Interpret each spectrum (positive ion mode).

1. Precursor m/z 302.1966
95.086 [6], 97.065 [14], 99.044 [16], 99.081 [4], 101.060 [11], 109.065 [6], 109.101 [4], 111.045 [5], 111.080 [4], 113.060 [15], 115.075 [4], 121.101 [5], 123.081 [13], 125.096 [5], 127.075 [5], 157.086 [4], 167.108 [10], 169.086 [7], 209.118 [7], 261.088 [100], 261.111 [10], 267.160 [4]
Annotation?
Best ion formula, uncertain: C15H28NO5+. Some main peaks are unassigned, so the spectrum may be mixed. RT = 13.5 min

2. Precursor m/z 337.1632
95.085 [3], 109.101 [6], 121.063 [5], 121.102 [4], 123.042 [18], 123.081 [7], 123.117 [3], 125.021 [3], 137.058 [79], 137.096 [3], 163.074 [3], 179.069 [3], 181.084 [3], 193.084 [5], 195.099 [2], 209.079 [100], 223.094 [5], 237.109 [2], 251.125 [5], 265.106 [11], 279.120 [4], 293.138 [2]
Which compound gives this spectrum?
Likely formula C16H26O6 ([M+Na]+, ion C16H26NaO6+). Confidence 0.90. RT = 13.5 min.
Peak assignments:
  m/z 109.101 C8H13+
  m/z 121.063 C6H10NaO+
  m/z 123.042 C5H8NaO2+
  m/z 137.058 C6H10NaO2+
  m/z 193.084 C9H14NaO3+ (C7H12O3 lost)
  m/z 209.079 C9H14NaO4+ (C7H12O2 lost)
  m/z 223.094 C10H16NaO4+ (C6H10O2 lost)
  m/z 251.125 C12H20NaO4+ (C4H6O2 lost)

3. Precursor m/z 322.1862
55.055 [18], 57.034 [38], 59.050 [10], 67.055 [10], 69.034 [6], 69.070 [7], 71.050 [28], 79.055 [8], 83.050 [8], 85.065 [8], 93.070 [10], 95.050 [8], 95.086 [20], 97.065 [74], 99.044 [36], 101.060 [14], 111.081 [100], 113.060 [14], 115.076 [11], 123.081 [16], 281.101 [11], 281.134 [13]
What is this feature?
Likely formula C14H24O7 ([M+NH4]+, ion C14H28NO7+). Confidence 0.84. RT = 13.5 min.
Peak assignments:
  m/z 55.055 C4H7+
  m/z 57.034 C3H5O+
  m/z 59.050 C3H7O+
  m/z 67.055 C5H7+
  m/z 69.034 C4H5O+
  m/z 69.070 C5H9+
  m/z 71.050 C4H7O+
  m/z 79.055 C6H7+
  m/z 83.050 C5H7O+
  m/z 85.065 C5H9O+
  m/z 93.070 C7H9+
  m/z 95.050 C6H7O+
  m/z 95.086 C7H11+
  m/z 97.065 C6H9O+
  m/z 99.044 C5H7O2+
  m/z 101.060 C5H9O2+
  m/z 111.081 C7H11O+
  m/z 113.060 C6H9O2+
  m/z 115.076 C6H11O2+

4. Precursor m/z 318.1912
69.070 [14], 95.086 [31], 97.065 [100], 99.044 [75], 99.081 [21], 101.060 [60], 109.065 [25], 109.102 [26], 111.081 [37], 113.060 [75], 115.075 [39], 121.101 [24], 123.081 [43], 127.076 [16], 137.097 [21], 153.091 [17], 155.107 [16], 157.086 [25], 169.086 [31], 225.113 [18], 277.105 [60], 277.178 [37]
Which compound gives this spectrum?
Likely formula C15H24O6 ([M+NH4]+, ion C15H28NO6+). Confidence 0.89. RT = 13.5 min.
Peak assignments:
  m/z 69.070 C5H9+
  m/z 95.086 C7H11+
  m/z 97.065 C6H9O+
  m/z 99.044 C5H7O2+
  m/z 99.081 C6H11O+
  m/z 101.060 C5H9O2+
  m/z 109.065 C7H9O+
  m/z 109.102 C8H13+
  m/z 111.081 C7H11O+
  m/z 113.060 C6H9O2+
  m/z 115.075 C6H11O2+
  m/z 127.076 C7H11O2+ (C8H17NO4 lost)
  m/z 153.091 C9H13O2+ (C6H15NO4 lost)
  m/z 155.107 C9H15O2+ (C6H13NO4 lost)
  m/z 157.086 C8H13O3+ (C7H15NO3 lost)
  m/z 169.086 C9H13O3+ (C6H15NO3 lost)
  m/z 225.113 C12H17O4+ (C3H11NO2 lost)

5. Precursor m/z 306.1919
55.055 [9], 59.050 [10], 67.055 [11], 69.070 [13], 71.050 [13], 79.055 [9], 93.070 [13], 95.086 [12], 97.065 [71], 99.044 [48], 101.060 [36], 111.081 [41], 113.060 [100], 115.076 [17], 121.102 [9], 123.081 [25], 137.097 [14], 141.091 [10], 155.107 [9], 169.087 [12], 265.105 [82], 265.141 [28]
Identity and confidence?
Best ion formula, uncertain: C14H28NO6+. Confidence 0.69. RT = 13.5 min.
Peak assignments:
  m/z 55.055 C4H7+
  m/z 59.050 C3H7O+
  m/z 67.055 C5H7+
  m/z 69.070 C5H9+
  m/z 71.050 C4H7O+
  m/z 79.055 C6H7+
  m/z 93.070 C7H9+
  m/z 95.086 C7H11+
  m/z 97.065 C6H9O+
  m/z 99.044 C5H7O2+
  m/z 101.060 C5H9O2+
  m/z 111.081 C7H11O+ (C7H17NO5 lost)
  m/z 113.060 C6H9O2+ (C8H19NO4 lost)
  m/z 115.076 C6H11O2+ (C8H17NO4 lost)
  m/z 141.091 C8H13O2+ (C6H15NO4 lost)
  m/z 155.107 C9H15O2+ (C5H13NO4 lost)

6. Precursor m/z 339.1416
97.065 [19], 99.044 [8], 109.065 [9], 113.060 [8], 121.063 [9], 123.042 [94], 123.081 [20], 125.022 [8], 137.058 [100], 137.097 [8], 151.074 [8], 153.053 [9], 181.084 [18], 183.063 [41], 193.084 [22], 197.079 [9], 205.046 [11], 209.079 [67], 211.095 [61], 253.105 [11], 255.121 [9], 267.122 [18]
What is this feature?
Best ion formula, uncertain: C15H24NaO7+. Confidence 0.54. RT = 13.6 min.
Peak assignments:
  m/z 97.065 C6H9O+
  m/z 99.044 C5H7O2+
  m/z 109.065 C7H9O+
  m/z 113.060 C6H9O2+
  m/z 121.063 C6H10NaO+
  m/z 123.042 C5H8NaO2+
  m/z 125.022 C4H6NaO3+
  m/z 137.058 C6H10NaO2+
  m/z 151.074 C7H12NaO2+ (C8H12O5 lost)
  m/z 153.053 C6H10NaO3+ (C9H14O4 lost)
  m/z 181.084 C8H14NaO3+ (C7H10O4 lost)
  m/z 183.063 C7H12NaO4+ (C8H12O3 lost)
  m/z 193.084 C9H14NaO3+ (C6H10O4 lost)
  m/z 197.079 C8H14NaO4+ (C7H10O3 lost)
  m/z 209.079 C9H14NaO4+ (C6H10O3 lost)
  m/z 211.095 C9H16NaO4+ (C6H8O3 lost)
  m/z 253.105 C11H18NaO5+ (C4H6O2 lost)
  m/z 255.121 C11H20NaO5+ (C4H4O2 lost)
  m/z 267.122 C12H20NaO5+ (C3H4O2 lost)

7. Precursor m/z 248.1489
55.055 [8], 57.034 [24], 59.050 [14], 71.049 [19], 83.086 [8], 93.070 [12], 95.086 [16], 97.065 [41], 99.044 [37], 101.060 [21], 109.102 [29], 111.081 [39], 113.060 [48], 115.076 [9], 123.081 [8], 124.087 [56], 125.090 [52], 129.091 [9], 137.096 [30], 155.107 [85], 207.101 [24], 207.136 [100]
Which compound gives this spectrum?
Likely formula C11H18O5 ([M+NH4]+, ion C11H22NO5+). Confidence 0.90. RT = 13.6 min.
Peak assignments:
  m/z 55.055 C4H7+ (C7H15NO5 lost)
  m/z 57.034 C3H5O+ (C8H17NO4 lost)
  m/z 59.050 C3H7O+ (C8H15NO4 lost)
  m/z 71.049 C4H7O+ (C7H15NO4 lost)
  m/z 83.086 C6H11+ (C5H11NO5 lost)
  m/z 93.070 C7H9+ (C4H13NO5 lost)
  m/z 95.086 C7H11+ (C4H11NO5 lost)
  m/z 97.065 C6H9O+ (C5H13NO4 lost)
  m/z 99.044 C5H7O2+ (C6H15NO3 lost)
  m/z 101.060 C5H9O2+ (C6H13NO3 lost)
  m/z 109.102 C8H13+ (C3H9NO5 lost)
  m/z 111.081 C7H11O+ (C4H11NO4 lost)
  m/z 113.060 C6H9O2+ (C5H13NO3 lost)
  m/z 115.076 C6H11O2+ (C5H11NO3 lost)
  m/z 129.091 C7H13O2+ (C4H9NO3 lost)
  m/z 155.107 C9H15O2+ (C2H7NO3 lost)

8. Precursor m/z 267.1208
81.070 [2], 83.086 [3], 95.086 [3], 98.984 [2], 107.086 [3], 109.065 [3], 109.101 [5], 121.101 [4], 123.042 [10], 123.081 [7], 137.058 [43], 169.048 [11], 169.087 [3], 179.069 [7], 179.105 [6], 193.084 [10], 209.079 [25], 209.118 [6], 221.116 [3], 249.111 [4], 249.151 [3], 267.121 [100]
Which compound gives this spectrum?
Best ion formula, uncertain: C12H20NaO5+. Confidence 0.71. RT = 13.7 min.
Peak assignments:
  m/z 81.070 C6H9+ (C6H11NaO5 lost)
  m/z 83.086 C6H11+ (C6H9NaO5 lost)
  m/z 95.086 C7H11+ (C5H9NaO5 lost)
  m/z 107.086 C8H11+ (C4H9NaO5 lost)
  m/z 109.065 C7H9O+ (C5H11NaO4 lost)
  m/z 109.101 C8H13+ (C4H7NaO5 lost)
  m/z 123.042 C5H8NaO2+ (C7H12O3 lost)
  m/z 137.058 C6H10NaO2+ (C6H10O3 lost)
  m/z 169.048 C6H10NaO4+ (C6H10O lost)
  m/z 169.087 C9H13O3+ (C3H7NaO2 lost)
  m/z 179.069 C8H12NaO3+ (C4H8O2 lost)
  m/z 179.105 C9H16NaO2+ (C3H4O3 lost)
  m/z 193.084 C9H14NaO3+ (C3H6O2 lost)
  m/z 209.079 C9H14NaO4+ (C3H6O lost)
  m/z 209.118 C12H17O3+ (H3NaO2 lost)
  m/z 221.116 C11H18NaO3+ (CH2O2 lost)
  m/z 249.111 C12H18NaO4+ (H2O lost)
  m/z 267.121 C12H20NaO5+ precursor

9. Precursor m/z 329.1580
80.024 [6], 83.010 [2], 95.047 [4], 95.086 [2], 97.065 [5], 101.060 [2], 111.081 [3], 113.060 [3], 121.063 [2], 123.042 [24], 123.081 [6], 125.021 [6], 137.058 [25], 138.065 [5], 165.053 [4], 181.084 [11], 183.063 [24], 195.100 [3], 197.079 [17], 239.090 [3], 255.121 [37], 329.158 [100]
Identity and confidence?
Likely formula C14H26O7 ([M+Na]+, ion C14H26NaO7+). Confidence 0.82. RT = 13.8 min.
Peak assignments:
  m/z 83.010 C2H4NaO2+
  m/z 95.047 C4H8NaO+
  m/z 95.086 C7H11+
  m/z 97.065 C6H9O+
  m/z 101.060 C5H9O2+
  m/z 111.081 C7H11O+
  m/z 113.060 C6H9O2+
  m/z 121.063 C6H10NaO+
  m/z 123.042 C5H8NaO2+
  m/z 125.021 C4H6NaO3+
  m/z 137.058 C6H10NaO2+ (C8H16O5 lost)
  m/z 165.053 C7H10NaO3+ (C7H16O4 lost)
  m/z 181.084 C8H14NaO3+ (C6H12O4 lost)
  m/z 183.063 C7H12NaO4+ (C7H14O3 lost)
  m/z 195.100 C9H16NaO3+ (C5H10O4 lost)
  m/z 197.079 C8H14NaO4+ (C6H12O3 lost)
  m/z 239.090 C10H16NaO5+ (C4H10O2 lost)
  m/z 255.121 C11H20NaO5+ (C3H6O2 lost)
  m/z 329.158 C14H26NaO7+ precursor

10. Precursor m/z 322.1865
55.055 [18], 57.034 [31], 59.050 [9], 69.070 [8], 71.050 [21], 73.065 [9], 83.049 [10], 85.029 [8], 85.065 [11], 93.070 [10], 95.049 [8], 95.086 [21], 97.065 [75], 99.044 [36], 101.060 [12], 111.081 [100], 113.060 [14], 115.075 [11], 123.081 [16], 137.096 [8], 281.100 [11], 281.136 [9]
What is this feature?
Likely formula C14H24O7 ([M+NH4]+, ion C14H28NO7+). Confidence 0.74. RT = 13.8 min.
Peak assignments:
  m/z 55.055 C4H7+
  m/z 57.034 C3H5O+
  m/z 59.050 C3H7O+
  m/z 69.070 C5H9+
  m/z 71.050 C4H7O+
  m/z 73.065 C4H9O+
  m/z 83.049 C5H7O+
  m/z 85.029 C4H5O2+
  m/z 85.065 C5H9O+
  m/z 93.070 C7H9+
  m/z 95.049 C6H7O+
  m/z 95.086 C7H11+
  m/z 97.065 C6H9O+
  m/z 99.044 C5H7O2+
  m/z 101.060 C5H9O2+
  m/z 111.081 C7H11O+
  m/z 113.060 C6H9O2+
  m/z 115.075 C6H11O2+

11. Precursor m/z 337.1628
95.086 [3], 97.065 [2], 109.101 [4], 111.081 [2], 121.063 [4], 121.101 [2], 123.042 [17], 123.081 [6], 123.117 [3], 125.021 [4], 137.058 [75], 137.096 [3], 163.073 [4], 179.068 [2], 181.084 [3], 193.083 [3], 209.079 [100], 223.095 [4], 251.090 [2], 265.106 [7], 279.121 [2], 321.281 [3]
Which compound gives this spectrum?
Likely formula C16H26O6 ([M+Na]+, ion C16H26NaO6+). Confidence 0.89. RT = 13.9 min.
Peak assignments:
  m/z 123.042 C5H8NaO2+
  m/z 137.058 C6H10NaO2+
  m/z 209.079 C9H14NaO4+ (C7H12O2 lost)
  m/z 265.106 C12H18NaO5+ (C4H8O lost)

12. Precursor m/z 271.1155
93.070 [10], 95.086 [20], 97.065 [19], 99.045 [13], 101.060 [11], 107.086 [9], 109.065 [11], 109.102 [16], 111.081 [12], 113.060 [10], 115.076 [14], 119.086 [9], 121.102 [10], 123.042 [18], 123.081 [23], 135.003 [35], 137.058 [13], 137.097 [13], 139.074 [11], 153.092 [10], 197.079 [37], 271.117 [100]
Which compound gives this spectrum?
Best ion formula, uncertain: C11H20NaO6+. This ion alone may not settle the call. Confidence 0.88. RT = 13.9 min.
Peak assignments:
  m/z 93.070 C7H9+ (C4H11NaO6 lost)
  m/z 95.086 C7H11+ (C4H9NaO6 lost)
  m/z 97.065 C6H9O+ (C5H11NaO5 lost)
  m/z 99.045 C5H7O2+ (C6H13NaO4 lost)
  m/z 101.060 C5H9O2+ (C6H11NaO4 lost)
  m/z 107.086 C8H11+ (C3H9NaO6 lost)
  m/z 109.065 C7H9O+ (C4H11NaO5 lost)
  m/z 109.102 C8H13+ (C3H7NaO6 lost)
  m/z 111.081 C7H11O+ (C4H9NaO5 lost)
  m/z 113.060 C6H9O2+ (C5H11NaO4 lost)
  m/z 115.076 C6H11O2+ (C5H9NaO4 lost)
  m/z 119.086 C9H11+ (C2H9NaO6 lost)
  m/z 123.042 C5H8NaO2+ (C6H12O4 lost)
  m/z 137.058 C6H10NaO2+ (C5H10O4 lost)
  m/z 139.074 C6H12NaO2+ (C5H8O4 lost)
  m/z 153.092 C9H13O2+ (C2H7NaO4 lost)
  m/z 197.079 C8H14NaO4+ (C3H6O2 lost)
  m/z 271.117 C11H20NaO6+ precursor

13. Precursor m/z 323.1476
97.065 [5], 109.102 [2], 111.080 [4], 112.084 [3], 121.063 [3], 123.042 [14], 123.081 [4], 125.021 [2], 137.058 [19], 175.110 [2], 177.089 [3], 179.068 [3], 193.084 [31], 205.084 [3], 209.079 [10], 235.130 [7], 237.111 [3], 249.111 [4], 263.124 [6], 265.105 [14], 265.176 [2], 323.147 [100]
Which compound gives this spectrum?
Likely formula C15H24O6 ([M+Na]+, ion C15H24NaO6+). Confidence 0.84. RT = 13.9 min.
Peak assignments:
  m/z 97.065 C6H9O+
  m/z 109.102 C8H13+
  m/z 111.080 C7H11O+
  m/z 121.063 C6H10NaO+
  m/z 123.042 C5H8NaO2+
  m/z 125.021 C4H6NaO3+ (C11H18O3 lost)
  m/z 137.058 C6H10NaO2+ (C9H14O4 lost)
  m/z 175.110 C10H16NaO+ (C5H8O5 lost)
  m/z 177.089 C9H14NaO2+ (C6H10O4 lost)
  m/z 179.068 C8H12NaO3+ (C7H12O3 lost)
  m/z 193.084 C9H14NaO3+ (C6H10O3 lost)
  m/z 205.084 C10H14NaO3+ (C5H10O3 lost)
  m/z 209.079 C9H14NaO4+ (C6H10O2 lost)
  m/z 235.130 C12H20NaO3+ (C3H4O3 lost)
  m/z 249.111 C12H18NaO4+ (C3H6O2 lost)
  m/z 265.105 C12H18NaO5+ (C3H6O lost)
  m/z 323.147 C15H24NaO6+ precursor

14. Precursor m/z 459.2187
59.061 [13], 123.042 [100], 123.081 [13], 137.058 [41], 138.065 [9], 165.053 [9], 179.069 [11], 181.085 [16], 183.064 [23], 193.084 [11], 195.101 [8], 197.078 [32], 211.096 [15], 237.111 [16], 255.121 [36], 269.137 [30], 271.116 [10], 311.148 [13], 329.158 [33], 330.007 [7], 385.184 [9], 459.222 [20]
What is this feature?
Probably not a sample metabolite as such: magnesium adduct ion, MgC16H38N3O8Cl+. Confidence 0.57. RT = 13.9 min

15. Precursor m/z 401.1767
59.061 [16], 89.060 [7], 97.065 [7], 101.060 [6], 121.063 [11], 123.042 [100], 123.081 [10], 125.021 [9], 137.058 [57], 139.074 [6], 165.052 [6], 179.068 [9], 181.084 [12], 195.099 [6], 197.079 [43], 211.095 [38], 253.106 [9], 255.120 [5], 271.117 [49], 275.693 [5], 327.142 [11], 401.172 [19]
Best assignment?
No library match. Formula: undetermined. Fragments with one fitting formula: 97.065 C6H9O+, 89.060 C4H9O2+, 59.061 C2H7N2+. RT = 13.9 min

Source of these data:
Organism: Mus musculus
Mass spectrometer: Q Exactive
Preparation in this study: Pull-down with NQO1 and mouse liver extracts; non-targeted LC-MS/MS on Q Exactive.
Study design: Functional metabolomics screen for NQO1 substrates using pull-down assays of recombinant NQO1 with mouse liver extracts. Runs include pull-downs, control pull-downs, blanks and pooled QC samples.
Material: liver extract
Data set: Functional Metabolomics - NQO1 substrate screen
